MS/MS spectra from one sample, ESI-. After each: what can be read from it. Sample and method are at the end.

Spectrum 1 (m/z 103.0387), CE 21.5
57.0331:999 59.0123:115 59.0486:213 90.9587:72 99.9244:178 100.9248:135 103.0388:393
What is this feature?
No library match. No formula scored well. Precursor loses CH2O2 to 57.0331. The spectrum may be mixed. Elutes at 770 s.

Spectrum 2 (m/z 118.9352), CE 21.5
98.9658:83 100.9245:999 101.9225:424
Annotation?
Reads as inorganic or metal-containing ion. This scan alone may not settle the call. Confidence 0.78. The spectrum may be mixed. Elutes at 771 s.

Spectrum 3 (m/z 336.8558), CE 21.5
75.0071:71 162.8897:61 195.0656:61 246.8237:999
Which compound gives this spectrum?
Reads as inorganic or metal-containing ion. Confidence 0.80. Elutes at 778 s.

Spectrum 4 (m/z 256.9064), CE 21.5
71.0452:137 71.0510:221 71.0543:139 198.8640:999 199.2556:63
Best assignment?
Reads as inorganic or metal-containing ion. Confidence 0.80. Elutes at 780 s.

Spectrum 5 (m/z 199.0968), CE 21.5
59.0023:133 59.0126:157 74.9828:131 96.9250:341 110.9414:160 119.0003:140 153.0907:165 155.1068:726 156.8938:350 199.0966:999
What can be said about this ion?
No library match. No formula scored well. Precursor loses CO2 to 155.1068, CH2O2 to 153.0907. Elutes at 788 s.

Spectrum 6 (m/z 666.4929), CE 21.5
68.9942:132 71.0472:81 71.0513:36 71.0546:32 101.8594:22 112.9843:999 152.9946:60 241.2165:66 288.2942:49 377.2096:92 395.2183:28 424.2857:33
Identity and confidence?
Tentative composition C36H69NNaO8-. Another ion of the same compound would help confirm this. Elutes at 796 s.

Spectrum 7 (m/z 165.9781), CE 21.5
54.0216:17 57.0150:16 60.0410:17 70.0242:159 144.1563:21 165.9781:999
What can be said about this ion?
Reads as inorganic or metal-containing ion. This scan alone may not settle the call. Confidence 0.78. Elutes at 797 s.

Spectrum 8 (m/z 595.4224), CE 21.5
66.0222:23 125.0228:27 176.1551:24 229.1236:23[C15H17O2-] 264.0997:22 391.1414:26 475.3798:294[C30H51O4- loss of C4H8O4] 550.4861:39 595.4213:999[C34H59O8- (precursor)]
Best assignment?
Tentative composition C34H59O8-. This scan alone may not settle the call. Confidence 0.70. Elutes at 800 s.

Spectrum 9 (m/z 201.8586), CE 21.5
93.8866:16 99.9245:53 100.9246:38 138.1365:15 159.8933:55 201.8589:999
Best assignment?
Reads as inorganic or metal-containing ion. Confidence 0.65. Elutes at 816 s.

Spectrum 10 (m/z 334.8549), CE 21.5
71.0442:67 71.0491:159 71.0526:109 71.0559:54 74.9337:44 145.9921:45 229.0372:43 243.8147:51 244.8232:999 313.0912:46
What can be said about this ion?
Reads as inorganic or metal-containing ion. Confidence 0.80. Elutes at 820 s.

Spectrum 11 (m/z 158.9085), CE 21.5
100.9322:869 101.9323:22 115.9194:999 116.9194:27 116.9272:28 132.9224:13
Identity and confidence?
Reads as inorganic or metal-containing ion. Confidence 0.80. The spectrum may be mixed. Elutes at 821 s.

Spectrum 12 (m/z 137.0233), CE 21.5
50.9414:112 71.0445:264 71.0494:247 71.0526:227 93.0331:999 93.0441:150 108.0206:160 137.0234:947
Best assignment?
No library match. No formula scored well. Precursor loses CO2 to 93.0331. The spectrum may be mixed. Elutes at 821 s.

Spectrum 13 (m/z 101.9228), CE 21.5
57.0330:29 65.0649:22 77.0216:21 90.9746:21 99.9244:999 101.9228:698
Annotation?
Reads as inorganic or metal-containing ion. Confidence 0.65. The spectrum may be mixed. Elutes at 826 s.

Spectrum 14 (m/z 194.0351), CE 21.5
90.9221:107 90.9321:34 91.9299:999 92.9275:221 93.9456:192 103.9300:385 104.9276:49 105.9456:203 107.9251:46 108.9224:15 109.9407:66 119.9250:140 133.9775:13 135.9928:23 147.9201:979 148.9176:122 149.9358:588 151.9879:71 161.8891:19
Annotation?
Reads as inorganic or metal-containing ion. Confidence 0.80. The spectrum may be mixed. Elutes at 831 s.

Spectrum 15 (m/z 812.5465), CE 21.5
79.0010:34 129.1228:35 254.7850:47 279.2331:999[C18H31O2-] 281.2491:427[C18H33O2-] 541.8146:46 550.3207:44 812.5408:913[C44H79NO10P- (precursor)]
Annotation?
Likely formula C44H80NO10P ([M-H]-, ion C44H79NO10P-). Confidence 0.71. Elutes at 849 s.

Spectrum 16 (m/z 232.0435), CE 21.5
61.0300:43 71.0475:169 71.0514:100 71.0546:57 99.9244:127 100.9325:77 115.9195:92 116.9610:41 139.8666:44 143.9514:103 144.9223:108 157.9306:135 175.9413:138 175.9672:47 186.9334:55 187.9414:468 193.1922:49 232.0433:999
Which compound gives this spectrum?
Reads as inorganic or metal-containing ion. Confidence 0.80. The spectrum may be mixed. Elutes at 855 s.

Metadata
Organism or sample type: Solanum lycopersicum
MS platform: Thermo Q Exactive Plus Orbitrap
Strain: Moneymaker
Extract: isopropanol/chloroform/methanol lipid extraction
Method: C30 reversed phase, negative mode
Material: roots
Treatment: control (no waterlogging)
Sample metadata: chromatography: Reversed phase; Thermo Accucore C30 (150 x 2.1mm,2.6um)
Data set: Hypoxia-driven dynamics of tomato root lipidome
